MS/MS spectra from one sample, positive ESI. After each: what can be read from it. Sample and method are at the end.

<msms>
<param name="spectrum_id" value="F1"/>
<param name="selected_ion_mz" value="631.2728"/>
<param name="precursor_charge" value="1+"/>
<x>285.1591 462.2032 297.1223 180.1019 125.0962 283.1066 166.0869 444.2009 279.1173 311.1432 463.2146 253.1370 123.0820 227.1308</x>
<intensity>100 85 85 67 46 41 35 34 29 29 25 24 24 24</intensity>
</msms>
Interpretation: No confident formula. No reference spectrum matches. tR 4.1 min.

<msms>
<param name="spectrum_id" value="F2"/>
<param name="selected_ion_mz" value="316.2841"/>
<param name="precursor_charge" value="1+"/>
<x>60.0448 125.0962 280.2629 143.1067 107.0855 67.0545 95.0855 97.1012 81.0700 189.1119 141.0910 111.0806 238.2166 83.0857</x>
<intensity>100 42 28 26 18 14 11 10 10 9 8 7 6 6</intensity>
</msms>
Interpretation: Likely formula C18H37NO3 ([M+H]+, ion C18H38NO3+). tR 4.3 min.
Fragment ions: 60.0448 C2H6NO+; 67.0545 C5H7+; 81.0700 C6H9+; 83.0857 C6H11+; 95.0855 C7H11+; 97.1012 C7H13+; 107.0855 C8H11+; 111.0806 C7H11O+; 141.0910 C8H13O2+; 143.1067 C8H15O2+; 238.2166 C15H28NO+; 280.2629 C18H34NO+

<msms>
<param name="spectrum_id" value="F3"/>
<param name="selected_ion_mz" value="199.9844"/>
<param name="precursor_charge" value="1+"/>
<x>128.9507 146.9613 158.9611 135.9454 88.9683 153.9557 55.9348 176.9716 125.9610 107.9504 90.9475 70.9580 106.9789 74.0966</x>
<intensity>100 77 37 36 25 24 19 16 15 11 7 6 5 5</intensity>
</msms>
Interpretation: Likely inorganic or metal-containing ion. tR 4.0 min.

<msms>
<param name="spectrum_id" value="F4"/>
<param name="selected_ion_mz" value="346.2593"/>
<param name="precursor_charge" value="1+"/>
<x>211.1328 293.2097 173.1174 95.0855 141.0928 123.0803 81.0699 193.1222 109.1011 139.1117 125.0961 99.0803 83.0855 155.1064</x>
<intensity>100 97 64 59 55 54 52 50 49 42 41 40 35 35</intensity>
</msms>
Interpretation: Ion formula C18H36NO5+; adduct and structure open. tR 4.1 min.
Fragment ions: 81.0699 C6H9+; 83.0855 C6H11+; 95.0855 C7H11+; 99.0803 C6H11O+; 109.1011 C8H13+; 123.0803 C8H11O+; 139.1117 C9H15O+; 155.1064 C9H15O2+; 173.1174 C9H17O3+; 293.2097 C18H29O3+

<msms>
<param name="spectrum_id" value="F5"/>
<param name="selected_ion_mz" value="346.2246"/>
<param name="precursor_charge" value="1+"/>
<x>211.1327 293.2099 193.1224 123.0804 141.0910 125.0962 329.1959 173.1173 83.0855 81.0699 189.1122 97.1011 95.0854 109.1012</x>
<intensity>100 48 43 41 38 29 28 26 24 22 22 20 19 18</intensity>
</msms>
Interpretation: Likely formula C17H28O6 ([M+NH4]+, ion C17H32NO6+). tR 4.0 min.
Fragment ions: 81.0699 C6H9+; 83.0855 C6H11+; 95.0854 C7H11+; 97.1011 C7H13+; 109.1012 C8H13+; 123.0804 C8H11O+; 141.0910 C8H13O2+; 173.1173 C9H17O3+; 189.1122 C9H17O4+; 211.1327 C12H19O3+; 329.1959 C17H29O6+

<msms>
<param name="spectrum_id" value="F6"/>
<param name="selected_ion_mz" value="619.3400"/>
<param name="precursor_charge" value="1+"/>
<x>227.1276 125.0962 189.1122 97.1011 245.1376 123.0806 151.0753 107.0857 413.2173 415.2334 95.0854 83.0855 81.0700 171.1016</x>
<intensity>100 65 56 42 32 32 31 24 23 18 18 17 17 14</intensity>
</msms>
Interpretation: Fragments with one fitting formula: 107.0857 C8H11+, 97.1011 C7H13+, 95.0854 C7H11+, 83.0855 C6H11+, 81.0700 C6H9+. No confident formula. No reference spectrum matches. tR 4.3 min.

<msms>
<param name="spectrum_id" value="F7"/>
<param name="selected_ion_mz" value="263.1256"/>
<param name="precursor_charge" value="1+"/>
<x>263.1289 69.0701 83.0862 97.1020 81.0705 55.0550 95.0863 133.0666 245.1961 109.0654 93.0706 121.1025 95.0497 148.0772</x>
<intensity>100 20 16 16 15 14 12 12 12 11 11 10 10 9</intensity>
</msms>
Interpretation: Fragments with one fitting formula: 109.0654 C7H9O+, 97.1020 C7H13+, 95.0863 C7H11+, 95.0497 C6H7O+, 93.0706 C7H9+, 83.0862 C6H11+, 81.0705 C6H9+, 69.0701 C5H9+, 55.0550 C4H7+. No confident formula. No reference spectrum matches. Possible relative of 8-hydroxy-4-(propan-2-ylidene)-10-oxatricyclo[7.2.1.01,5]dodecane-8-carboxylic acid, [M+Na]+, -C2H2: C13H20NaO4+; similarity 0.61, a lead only. tR 4.1 min.

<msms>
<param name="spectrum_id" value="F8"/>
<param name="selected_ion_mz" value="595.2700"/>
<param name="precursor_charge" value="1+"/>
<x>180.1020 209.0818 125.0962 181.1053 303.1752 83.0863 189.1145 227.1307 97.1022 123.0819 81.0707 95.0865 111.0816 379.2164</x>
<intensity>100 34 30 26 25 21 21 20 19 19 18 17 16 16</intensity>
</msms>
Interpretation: Fragments with one fitting formula: 97.1022 C7H13+, 95.0865 C7H11+, 83.0863 C6H11+, 81.0707 C6H9+. No confident formula. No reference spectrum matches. tR 4.4 min.

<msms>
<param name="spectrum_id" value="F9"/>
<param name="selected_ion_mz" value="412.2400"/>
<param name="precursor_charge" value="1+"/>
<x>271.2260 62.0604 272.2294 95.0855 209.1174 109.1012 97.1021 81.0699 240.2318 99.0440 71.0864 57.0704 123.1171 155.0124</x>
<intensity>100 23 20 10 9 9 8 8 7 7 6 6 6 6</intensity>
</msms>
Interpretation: Fragments with one fitting formula: 123.1171 C9H15+, 109.1012 C8H13+, 97.1021 C7H13+, 95.0855 C7H11+, 81.0699 C6H9+, 71.0864 C5H11+, 62.0604 C2H8NO+, 57.0704 C4H9+. No confident formula. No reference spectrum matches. tR 4.5 min.

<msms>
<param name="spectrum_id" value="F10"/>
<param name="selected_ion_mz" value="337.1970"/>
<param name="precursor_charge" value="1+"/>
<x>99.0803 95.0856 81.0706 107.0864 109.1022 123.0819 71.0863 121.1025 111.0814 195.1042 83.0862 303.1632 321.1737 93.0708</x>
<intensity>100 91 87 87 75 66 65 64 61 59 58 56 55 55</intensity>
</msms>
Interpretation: Fragments with one fitting formula: 111.0814 C7H11O+, 109.1022 C8H13+, 107.0864 C8H11+, 95.0856 C7H11+, 93.0708 C7H9+, 83.0862 C6H11+, 81.0706 C6H9+, 71.0863 C5H11+. No confident formula. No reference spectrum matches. tR 4.4 min.

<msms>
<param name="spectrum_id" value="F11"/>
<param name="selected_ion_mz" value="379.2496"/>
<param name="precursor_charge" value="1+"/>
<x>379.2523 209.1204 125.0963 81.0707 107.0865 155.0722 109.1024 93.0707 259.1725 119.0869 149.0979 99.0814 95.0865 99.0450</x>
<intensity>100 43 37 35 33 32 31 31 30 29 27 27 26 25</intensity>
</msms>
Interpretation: Fragments with one fitting formula: 107.0865 C8H11+, 99.0814 C6H11O+, 99.0450 C5H7O2+, 95.0865 C7H11+, 93.0707 C7H9+, 81.0707 C6H9+. No confident formula. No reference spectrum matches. tR 4.5 min.

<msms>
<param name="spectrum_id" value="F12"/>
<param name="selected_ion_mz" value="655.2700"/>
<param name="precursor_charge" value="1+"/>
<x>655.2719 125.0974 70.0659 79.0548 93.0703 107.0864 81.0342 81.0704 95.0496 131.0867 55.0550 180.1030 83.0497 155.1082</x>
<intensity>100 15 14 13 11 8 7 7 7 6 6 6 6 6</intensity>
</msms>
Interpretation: Fragments with one fitting formula: 107.0864 C8H11+, 95.0496 C6H7O+, 93.0703 C7H9+, 83.0497 C5H7O+, 81.0704 C6H9+, 81.0342 C5H5O+, 79.0548 C6H7+, 70.0659 C4H8N+, 55.0550 C4H7+. No confident formula. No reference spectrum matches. tR 4.1 min.

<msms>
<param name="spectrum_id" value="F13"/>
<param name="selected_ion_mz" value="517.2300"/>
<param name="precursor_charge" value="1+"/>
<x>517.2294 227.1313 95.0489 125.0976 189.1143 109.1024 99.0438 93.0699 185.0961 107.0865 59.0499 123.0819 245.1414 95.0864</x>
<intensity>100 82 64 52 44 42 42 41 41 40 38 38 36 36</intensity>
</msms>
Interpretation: Fragments with one fitting formula: 107.0865 C8H11+, 95.0864 C7H11+, 93.0699 C7H9+, 59.0499 C3H7O+. No confident formula. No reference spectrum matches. tR 4.0 min.

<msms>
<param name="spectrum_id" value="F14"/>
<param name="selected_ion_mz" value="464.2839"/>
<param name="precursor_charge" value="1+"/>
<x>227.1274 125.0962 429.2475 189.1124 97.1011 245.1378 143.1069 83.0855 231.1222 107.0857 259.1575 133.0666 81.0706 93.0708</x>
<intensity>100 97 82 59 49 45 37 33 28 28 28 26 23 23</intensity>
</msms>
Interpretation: Tentative composition C22H42NO9+. tR 4.5 min.
Fragment ions: 81.0706 C6H9+; 83.0855 C6H11+; 93.0708 C7H9+; 97.1011 C7H13+; 107.0857 C8H11+; 143.1069 C8H15O2+; 189.1124 C9H17O4+; 227.1274 C12H19O4+; 231.1222 C11H19O5+; 245.1378 C12H21O5+; 429.2475 C22H37O8+

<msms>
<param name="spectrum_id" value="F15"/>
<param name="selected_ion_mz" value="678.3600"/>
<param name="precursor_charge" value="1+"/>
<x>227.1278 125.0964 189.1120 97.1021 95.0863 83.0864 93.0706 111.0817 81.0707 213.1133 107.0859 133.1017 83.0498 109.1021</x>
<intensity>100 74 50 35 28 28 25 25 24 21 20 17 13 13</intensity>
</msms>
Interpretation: Fragments with one fitting formula: 133.1017 C10H13+, 109.1021 C8H13+, 107.0859 C8H11+, 97.1021 C7H13+, 95.0863 C7H11+, 93.0706 C7H9+, 83.0864 C6H11+, 83.0498 C5H7O+, 81.0707 C6H9+. Ranked ion formulas (unconfirmed): C32H57NO12P+ (score 0.10, explains 95%). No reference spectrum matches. tR 4.5 min.

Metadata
Organism or sample type: Homo sapiens
Acquired on: Q Exactive
Preparation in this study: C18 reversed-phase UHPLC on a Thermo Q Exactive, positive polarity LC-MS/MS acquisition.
Material: feces
Method: C18 RP-UHPLC, positive mode, Q Exactive
Data set: ONR HumanStudy
Tags: Sleep
Repository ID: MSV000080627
